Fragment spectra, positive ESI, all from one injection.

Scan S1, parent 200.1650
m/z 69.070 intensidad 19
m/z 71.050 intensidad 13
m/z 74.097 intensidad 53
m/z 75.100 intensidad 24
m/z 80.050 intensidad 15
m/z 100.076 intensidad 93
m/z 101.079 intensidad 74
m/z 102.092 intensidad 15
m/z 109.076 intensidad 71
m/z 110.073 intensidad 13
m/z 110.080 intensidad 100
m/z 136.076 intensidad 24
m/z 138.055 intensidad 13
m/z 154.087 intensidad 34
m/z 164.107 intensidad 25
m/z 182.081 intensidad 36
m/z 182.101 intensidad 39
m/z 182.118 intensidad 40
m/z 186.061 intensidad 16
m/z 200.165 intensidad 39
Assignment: Ion formula probably C11H22NO2+. Retention time: 7.1 min.

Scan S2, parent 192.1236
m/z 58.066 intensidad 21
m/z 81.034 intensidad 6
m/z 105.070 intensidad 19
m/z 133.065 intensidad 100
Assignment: Ion formula probably C8H18NO4+. This spectrum alone may not be enough to confirm it. Retention time: 7.3 min.

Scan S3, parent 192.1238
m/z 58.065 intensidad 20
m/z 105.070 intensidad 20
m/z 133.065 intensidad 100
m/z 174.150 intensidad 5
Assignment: Ion formula probably C8H18NO4+. This spectrum alone may not be enough to confirm it. Retention time: 7.1 min.

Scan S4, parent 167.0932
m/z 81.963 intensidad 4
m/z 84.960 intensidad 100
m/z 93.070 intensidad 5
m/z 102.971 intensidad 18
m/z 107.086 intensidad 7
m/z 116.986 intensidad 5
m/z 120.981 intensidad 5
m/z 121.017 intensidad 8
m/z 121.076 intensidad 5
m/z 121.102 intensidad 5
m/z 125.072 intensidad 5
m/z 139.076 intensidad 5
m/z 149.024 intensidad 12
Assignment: Ion formula C7H11N4O+; adduct and structure open. A better scan would help confirm this. Some main peaks are unassigned, so the spectrum may be mixed. Retention time: 7.1 min.

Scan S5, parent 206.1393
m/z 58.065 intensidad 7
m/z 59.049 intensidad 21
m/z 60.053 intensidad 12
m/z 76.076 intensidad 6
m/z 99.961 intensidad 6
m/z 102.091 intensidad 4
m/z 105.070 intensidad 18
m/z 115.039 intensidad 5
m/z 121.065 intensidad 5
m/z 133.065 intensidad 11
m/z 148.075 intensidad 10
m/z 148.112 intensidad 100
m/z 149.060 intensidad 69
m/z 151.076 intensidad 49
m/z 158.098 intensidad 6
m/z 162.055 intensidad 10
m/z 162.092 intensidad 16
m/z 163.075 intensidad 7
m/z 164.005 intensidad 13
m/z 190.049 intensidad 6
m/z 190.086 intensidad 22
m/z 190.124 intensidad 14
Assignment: Ion formula probably C9H20NO4+. This spectrum alone may not be enough to confirm it. Some main peaks are unassigned, so the spectrum may be mixed. Retention time: 7.1 min.

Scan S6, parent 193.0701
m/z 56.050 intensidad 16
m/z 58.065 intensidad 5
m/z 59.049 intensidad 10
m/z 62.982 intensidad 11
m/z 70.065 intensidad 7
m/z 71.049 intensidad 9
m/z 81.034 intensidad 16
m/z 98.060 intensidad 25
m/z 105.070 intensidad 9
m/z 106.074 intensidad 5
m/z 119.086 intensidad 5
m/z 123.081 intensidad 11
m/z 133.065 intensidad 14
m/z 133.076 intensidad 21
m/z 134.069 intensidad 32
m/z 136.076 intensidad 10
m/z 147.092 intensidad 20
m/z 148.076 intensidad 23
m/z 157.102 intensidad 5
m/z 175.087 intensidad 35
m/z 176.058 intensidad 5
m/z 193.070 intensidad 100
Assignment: Small ions: 123.081 C8H11O+, 105.070 C8H9+, 98.060 C5H8NO+, 81.034 C5H5O+, 71.049 C4H7O+, 70.065 C4H8N+, 59.049 C3H7O+, 56.050 C3H6N+. Commonly read as 70.065 (proline immonium), though other structures fit. No formula scored well. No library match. Retention time: 7.3 min.

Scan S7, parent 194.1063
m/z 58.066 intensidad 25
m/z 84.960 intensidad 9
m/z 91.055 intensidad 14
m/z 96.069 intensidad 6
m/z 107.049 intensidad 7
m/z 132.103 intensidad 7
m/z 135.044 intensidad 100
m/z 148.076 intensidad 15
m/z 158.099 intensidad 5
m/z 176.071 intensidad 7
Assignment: Small ions: 58.066 C3H8N+. No formula scored well. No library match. Retention time: 7.1 min.

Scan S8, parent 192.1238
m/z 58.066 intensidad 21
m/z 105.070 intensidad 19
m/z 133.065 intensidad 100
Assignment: Ion formula probably C8H18NO4+. This spectrum alone may not be enough to confirm it. Retention time: 7.2 min.

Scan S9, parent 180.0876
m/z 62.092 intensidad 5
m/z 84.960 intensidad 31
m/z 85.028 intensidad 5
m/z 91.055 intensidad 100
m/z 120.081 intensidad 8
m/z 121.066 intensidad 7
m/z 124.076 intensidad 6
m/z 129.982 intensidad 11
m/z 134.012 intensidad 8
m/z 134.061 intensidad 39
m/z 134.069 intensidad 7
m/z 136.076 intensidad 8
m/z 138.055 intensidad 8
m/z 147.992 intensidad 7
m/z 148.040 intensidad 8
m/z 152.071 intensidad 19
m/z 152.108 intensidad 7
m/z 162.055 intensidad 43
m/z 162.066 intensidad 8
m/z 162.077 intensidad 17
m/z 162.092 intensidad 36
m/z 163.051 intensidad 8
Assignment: Mass differences fit H2O to 162.077. Small ions: 162.077 C7H8N5+, 138.055 C7H8NO2+, 124.076 C7H10NO+, 120.081 C8H10N+. No formula scored well. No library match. Retention time: 7.2 min.

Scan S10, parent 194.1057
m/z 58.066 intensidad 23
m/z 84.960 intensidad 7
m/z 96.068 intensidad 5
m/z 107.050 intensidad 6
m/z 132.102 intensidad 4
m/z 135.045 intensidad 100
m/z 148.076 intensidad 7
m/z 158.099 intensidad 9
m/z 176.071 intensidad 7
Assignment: Small ions: 58.066 C3H8N+. No formula scored well. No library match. Retention time: 7.3 min.

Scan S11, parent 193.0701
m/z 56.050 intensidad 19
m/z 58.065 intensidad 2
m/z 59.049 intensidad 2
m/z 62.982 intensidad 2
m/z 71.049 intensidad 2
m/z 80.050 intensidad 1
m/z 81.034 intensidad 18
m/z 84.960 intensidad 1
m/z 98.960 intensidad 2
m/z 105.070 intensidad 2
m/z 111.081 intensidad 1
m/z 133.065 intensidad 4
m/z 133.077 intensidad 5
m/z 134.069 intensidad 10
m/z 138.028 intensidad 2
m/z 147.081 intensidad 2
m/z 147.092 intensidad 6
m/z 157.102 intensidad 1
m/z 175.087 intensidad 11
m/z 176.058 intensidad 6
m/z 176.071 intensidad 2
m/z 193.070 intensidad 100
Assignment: Small ions: 105.070 C8H9+, 81.034 C5H5O+, 71.049 C4H7O+, 59.049 C3H7O+, 58.065 C3H8N+, 56.050 C3H6N+. No formula scored well. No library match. Retention time: 7.2 min.

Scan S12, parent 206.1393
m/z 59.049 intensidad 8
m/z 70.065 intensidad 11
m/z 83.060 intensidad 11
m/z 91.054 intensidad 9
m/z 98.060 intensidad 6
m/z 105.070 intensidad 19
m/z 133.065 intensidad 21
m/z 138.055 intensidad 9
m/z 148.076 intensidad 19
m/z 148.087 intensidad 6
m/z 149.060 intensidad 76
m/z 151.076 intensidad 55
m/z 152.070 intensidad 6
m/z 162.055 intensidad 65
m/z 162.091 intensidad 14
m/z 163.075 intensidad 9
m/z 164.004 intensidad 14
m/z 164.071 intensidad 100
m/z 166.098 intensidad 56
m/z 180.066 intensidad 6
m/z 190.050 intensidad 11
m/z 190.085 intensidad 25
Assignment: Small ions: 83.060 C4H7N2+, 70.065 C4H8N+, 59.049 C3H7O+. No formula scored well. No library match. Retention time: 7.2 min.

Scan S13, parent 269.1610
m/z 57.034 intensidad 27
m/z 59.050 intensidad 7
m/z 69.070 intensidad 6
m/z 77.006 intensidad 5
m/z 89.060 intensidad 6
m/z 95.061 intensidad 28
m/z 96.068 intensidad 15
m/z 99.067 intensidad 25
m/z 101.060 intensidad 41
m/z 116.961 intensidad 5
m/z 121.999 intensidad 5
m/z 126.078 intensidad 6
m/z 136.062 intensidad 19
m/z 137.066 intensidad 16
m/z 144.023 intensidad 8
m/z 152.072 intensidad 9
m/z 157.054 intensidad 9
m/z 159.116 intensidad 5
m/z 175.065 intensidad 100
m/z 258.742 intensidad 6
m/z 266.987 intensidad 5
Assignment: Ion formula probably C11H25O7+. A better scan would help confirm this. Some main peaks are unassigned, so the spectrum may be mixed. Retention time: 7.2 min.

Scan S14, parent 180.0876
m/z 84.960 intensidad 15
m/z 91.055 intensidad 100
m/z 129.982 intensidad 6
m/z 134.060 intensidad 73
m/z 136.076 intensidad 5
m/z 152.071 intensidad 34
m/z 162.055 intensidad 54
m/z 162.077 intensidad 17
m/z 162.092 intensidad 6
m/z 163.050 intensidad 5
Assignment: Mass differences fit H2O to 162.077. No formula scored well. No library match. Retention time: 7.1 min.

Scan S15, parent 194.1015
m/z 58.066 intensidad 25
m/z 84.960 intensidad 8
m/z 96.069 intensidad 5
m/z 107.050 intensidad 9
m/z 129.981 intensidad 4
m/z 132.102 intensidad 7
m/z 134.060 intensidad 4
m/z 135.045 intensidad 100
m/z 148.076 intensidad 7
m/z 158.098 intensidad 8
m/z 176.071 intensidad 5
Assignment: Small ions: 132.102 C6H14NO2+, 58.066 C3H8N+. No formula scored well. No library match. Retention time: 7.3 min.

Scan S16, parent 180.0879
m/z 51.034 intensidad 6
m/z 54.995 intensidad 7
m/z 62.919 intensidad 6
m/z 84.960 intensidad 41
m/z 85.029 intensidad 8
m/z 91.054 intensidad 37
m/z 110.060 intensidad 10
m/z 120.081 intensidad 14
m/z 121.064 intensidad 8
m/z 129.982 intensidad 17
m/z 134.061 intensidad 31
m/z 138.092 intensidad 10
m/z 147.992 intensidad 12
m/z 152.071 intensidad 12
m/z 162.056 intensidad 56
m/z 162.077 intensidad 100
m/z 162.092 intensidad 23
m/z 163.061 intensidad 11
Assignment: Mass differences fit H2O to 162.077. Small ions: 162.077 C7H8N5+, 138.092 C8H12NO+, 120.081 C8H10N+, 110.060 C6H8NO+. No formula scored well. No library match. Retention time: 7.3 min.

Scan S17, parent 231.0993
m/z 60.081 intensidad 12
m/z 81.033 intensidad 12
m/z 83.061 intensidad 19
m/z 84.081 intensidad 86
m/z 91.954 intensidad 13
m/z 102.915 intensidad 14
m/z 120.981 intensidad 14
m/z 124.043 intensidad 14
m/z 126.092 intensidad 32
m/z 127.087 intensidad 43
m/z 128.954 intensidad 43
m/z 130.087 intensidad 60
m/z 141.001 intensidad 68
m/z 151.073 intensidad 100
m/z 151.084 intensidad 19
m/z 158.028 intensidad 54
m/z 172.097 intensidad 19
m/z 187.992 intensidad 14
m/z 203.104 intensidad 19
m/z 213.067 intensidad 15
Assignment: Mass differences fit CO to 203.104. Small ions: 130.087 C6H12NO2+, 127.087 C6H11N2O+, 126.092 C7H12NO+, 84.081 C5H10N+, 83.061 C4H7N2+, 81.033 C5H5O+, 60.081 C3H10N+. Commonly read as 84.081 (lysine or pipecolate immonium), though other structures fit. No formula scored well. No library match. Retention time: 7.3 min.

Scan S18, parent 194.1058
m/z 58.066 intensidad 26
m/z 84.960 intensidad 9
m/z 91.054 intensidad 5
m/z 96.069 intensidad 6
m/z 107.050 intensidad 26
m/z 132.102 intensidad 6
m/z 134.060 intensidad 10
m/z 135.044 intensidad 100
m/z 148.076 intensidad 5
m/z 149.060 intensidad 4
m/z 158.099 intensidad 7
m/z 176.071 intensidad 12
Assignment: Small ions: 58.066 C3H8N+. No formula scored well. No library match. Retention time: 7.2 min.

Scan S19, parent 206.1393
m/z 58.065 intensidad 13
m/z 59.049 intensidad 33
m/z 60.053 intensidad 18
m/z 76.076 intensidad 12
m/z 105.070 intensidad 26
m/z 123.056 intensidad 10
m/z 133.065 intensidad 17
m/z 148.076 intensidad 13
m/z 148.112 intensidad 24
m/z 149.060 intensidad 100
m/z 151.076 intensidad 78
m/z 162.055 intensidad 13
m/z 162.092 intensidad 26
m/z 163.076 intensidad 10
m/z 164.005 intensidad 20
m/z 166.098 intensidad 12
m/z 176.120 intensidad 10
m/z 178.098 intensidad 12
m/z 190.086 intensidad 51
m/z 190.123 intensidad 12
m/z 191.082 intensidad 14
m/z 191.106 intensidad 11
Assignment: Ion formula probably C9H20NO4+. This spectrum alone may not be enough to confirm it. Some main peaks are unassigned, so the spectrum may be mixed. Retention time: 7.2 min.

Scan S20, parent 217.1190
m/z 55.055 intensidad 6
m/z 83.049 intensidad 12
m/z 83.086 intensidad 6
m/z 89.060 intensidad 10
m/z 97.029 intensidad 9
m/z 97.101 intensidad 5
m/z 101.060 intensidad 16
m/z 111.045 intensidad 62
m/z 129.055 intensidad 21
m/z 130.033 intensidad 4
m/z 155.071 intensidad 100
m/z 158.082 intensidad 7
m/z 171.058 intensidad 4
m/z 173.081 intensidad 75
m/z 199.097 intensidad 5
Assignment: Ion formula probably C9H17N2O4+. Another ion of the same compound would help confirm this. Retention time: 7.3 min.

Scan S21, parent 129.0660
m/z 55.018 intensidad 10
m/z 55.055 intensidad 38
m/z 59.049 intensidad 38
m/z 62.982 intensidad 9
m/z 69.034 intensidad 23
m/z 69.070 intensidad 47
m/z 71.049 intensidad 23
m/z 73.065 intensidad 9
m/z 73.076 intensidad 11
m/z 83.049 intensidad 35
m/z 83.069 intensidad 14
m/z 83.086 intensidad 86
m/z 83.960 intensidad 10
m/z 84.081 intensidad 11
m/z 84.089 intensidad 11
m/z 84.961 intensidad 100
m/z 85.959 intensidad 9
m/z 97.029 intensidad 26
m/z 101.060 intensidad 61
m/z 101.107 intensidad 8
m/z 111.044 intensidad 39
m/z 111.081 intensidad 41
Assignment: Ion formula C5H9N2O2+; adduct and structure open. Retention time: 7.2 min.

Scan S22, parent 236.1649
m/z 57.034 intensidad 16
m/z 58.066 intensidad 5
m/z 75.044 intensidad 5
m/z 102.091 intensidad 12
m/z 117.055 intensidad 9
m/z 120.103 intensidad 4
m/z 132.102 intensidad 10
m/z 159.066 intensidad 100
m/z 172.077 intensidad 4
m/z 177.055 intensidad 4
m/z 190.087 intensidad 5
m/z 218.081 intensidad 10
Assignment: Ion formula C14H22NO2+; adduct and structure open. A better scan would help confirm this. Retention time: 7.1 min.

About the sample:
Acquired on: Q Exactive
Preparation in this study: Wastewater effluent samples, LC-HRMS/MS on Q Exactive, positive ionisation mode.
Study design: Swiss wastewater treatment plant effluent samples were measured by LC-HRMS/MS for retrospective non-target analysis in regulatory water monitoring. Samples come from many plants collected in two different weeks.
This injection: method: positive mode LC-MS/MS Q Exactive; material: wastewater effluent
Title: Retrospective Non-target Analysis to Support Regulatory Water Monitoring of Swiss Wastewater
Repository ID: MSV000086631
